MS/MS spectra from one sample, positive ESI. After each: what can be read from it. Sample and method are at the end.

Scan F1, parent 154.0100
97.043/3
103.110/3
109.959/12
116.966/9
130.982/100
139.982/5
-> Likely inorganic or metal-containing ion. Confidence 0.80. Retention 225 s.

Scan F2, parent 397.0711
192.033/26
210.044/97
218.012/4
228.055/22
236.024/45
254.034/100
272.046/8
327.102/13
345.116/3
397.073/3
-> Ranked ion formulas (unconfirmed): C18H19Cl2N2O4+ (77% of fragment height). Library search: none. Retention 227 s.

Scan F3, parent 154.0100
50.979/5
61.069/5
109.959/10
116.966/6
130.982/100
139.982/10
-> Likely inorganic or metal-containing ion. Confidence 0.80. Retention 8 s.

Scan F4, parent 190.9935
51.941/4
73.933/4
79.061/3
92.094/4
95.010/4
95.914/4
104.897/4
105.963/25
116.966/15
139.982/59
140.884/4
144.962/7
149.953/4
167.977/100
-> Likely inorganic or metal-containing ion. Confidence 0.80. Retention 192 s.

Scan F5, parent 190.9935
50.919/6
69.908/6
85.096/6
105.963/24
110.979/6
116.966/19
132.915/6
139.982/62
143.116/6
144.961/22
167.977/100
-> Likely inorganic or metal-containing ion. Confidence 0.80. Retention 234 s.

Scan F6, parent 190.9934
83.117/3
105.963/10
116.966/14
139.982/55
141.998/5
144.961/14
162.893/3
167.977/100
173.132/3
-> Likely inorganic or metal-containing ion. Confidence 0.80. Retention 20 s.

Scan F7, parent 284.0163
100.009/29
101.017/27 <C3H5N2S+>
120.045/9 <C7H6NO+>
136.040/12 <C7H6NO2+>
148.051/29 <C7H6N3O+>
168.011/7 <C7H6NO2S+>
184.007/100 <C7H6NO3S+>
284.016/65 <C10H10N3O3S2+ (precursor)>
-> [M+H]+ of C10H9N3O3S2; a weak lead is N-[4-(1,3-thiazol-2-ylsulfamoyl)phenyl]formamide, O=CNc1ccc(S(=O)(=O)Nc2nccs2)cc1 or something close to it. Class: Benzene and substituted derivatives. Confidence 0.52. Retention 245 s.
Possible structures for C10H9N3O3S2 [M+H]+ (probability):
  0.43 N-[4-(1,3-thiazol-2-ylsulfamoyl)phenyl]formamide, O=CNc1ccc(S(=O)(=O)Nc2nccs2)cc1
  0.57 not listed

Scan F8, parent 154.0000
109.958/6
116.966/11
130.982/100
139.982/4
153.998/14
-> Likely inorganic or metal-containing ion. Confidence 0.80. Retention 61 s.

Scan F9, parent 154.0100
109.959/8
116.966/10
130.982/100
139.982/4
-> Likely inorganic or metal-containing ion. Confidence 0.80. Retention 190 s.

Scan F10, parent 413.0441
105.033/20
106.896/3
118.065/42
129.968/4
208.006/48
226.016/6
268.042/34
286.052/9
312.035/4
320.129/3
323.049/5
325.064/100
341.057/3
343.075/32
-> Probably not a sample metabolite as such: iron adduct ion, FeC18H17N2O6+. Confidence 0.65. Retention 228 s.

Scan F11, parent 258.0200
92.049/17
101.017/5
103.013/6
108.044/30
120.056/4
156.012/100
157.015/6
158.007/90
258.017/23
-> No confident formula. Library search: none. Retention 220 s.

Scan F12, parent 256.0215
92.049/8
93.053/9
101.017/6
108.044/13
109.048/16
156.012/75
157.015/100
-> Ion formula C9H10N3O2S2+; adduct and structure open. Retention 220 s.

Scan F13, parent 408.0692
92.049/15 <C6H6N+>
101.017/6 <C3H5N2S+>
108.044/30 <C6H6NO+>
120.056/5 <C6H6N3+>
156.012/100 <C6H6NO2S+>
235.054/54 <C11H11N2O2S+>
252.057/15 <C11H12N2O3S+•>
253.065/50 <C11H13N2O3S+>
256.021/9 <C9H10N3O2S2+>
408.069/16 <C17H18N3O5S2+ (precursor)>
-> Tentative composition C17H18N3O5S2+. Confidence 0.66. Retention 275 s.

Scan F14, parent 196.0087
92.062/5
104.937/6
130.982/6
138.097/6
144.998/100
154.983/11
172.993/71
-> Likely inorganic or metal-containing ion. This scan alone may not settle the call. Confidence 0.78. Retention 58 s.

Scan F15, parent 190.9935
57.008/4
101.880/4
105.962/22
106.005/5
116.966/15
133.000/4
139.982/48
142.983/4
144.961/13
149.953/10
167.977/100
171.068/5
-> Likely inorganic or metal-containing ion. Confidence 0.80. Retention 168 s.

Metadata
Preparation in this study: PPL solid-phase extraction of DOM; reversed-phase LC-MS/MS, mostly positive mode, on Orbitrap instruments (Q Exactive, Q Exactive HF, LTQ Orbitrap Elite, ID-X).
Sample: method: laboratory 4; run type: pooled QC
Title: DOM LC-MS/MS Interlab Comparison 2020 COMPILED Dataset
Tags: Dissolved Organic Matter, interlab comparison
